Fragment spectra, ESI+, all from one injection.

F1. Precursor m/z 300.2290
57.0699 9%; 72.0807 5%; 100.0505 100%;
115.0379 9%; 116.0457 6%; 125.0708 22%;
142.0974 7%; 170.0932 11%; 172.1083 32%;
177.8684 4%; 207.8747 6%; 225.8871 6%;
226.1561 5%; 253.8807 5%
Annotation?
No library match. Formula candidates: C15H30N3O3+ (score 0.68, explains 81%). Top candidate: [M+H]+ of C15H29N3O3. Under C15H30N3O3+: peaks explained: 172.1083 C7H14N3O2+, 125.0708 C6H9N2O+, 100.0505 C3H6N3O+. RT 451 s.

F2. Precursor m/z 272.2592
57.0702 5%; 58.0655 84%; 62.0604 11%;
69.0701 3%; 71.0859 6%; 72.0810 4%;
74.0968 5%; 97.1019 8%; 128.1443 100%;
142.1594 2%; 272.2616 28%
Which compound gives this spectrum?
Fragment formulas: 128.1443 C8H18N+, 62.0604 C2H8NO+, 58.0655 C3H8N+. C16H34NO2+; most likely C16H33NO2 as [M+H]+. No structure assigned. Estimated probability 0.86. RT 451 s.

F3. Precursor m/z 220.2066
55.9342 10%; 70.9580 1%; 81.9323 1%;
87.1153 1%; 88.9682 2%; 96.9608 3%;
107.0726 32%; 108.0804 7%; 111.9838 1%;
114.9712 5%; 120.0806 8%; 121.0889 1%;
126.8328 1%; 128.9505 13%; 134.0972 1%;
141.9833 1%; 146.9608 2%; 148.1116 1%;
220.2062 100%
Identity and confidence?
Fragment formulas: 120.0806 C8H10N+, 108.0804 C7H10N+. Best ion formula, uncertain: C15H26N+. Estimated probability 0.51. RT 468 s.

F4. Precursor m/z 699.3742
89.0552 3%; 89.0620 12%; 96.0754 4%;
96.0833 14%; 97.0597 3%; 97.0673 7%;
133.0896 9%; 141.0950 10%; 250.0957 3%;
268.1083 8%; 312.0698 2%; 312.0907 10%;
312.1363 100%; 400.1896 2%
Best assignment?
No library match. Formula candidates: C38H50F3N4O5+ (score 0.46, explains 62%). RT 456 s.

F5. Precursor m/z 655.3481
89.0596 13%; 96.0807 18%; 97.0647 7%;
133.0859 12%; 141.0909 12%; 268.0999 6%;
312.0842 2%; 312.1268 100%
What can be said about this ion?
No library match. Formula candidates: C29H55N2O12S+ (score 0.13, explains 89%). By mass alone: 141.0909 C8H13O2+, 133.0859 C6H13O3+, 97.0647 C6H9O+, 96.0807 C6H10N+, 89.0596 C4H9O2+. RT 453 s.

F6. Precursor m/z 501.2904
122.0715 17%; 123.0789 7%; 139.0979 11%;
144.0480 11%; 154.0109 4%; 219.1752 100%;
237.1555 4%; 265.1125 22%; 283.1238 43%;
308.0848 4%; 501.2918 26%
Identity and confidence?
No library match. Formula: undetermined. By mass alone: 139.0979 C6H11N4+, 122.0715 C6H8N3+. RT 458 s.

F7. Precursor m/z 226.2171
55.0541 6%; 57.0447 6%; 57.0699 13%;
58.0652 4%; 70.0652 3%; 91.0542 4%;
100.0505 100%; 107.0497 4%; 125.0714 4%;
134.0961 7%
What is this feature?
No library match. Formula: undetermined. By mass alone: 57.0699 C4H9+, 55.0541 C4H7+. RT 465 s.

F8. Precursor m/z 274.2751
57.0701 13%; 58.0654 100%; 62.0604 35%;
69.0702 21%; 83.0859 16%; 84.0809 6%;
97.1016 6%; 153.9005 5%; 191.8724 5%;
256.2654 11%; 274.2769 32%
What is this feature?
C16H36NO2+; most likely C16H35NO2 as [M+H]+. No structure assigned. Estimated probability 0.83. RT 471 s.
Chance of each structure for C16H35NO2 [M+H]+: 2-hydroxy-N,N-dimethyltetradecan-1-amine oxide, CCCCCCCCCCCCC(O)C[N+](C)(C)[O-] 0.10 | 14-hydroxy-N,N-dimethyltetradecan-1-amine oxide, C[N+](C)([O-])CCCCCCCCCCCCCCO 0.10 | something else 0.80

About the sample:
Organism: Burkholderia
MS platform: Orbitrap ID-X
Study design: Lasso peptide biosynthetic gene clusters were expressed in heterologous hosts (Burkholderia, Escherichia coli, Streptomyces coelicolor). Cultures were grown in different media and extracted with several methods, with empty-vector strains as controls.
Genotype: empty vector control
Extract: butanol
Method: Orbitrap ID-X LC-MS/MS
Project: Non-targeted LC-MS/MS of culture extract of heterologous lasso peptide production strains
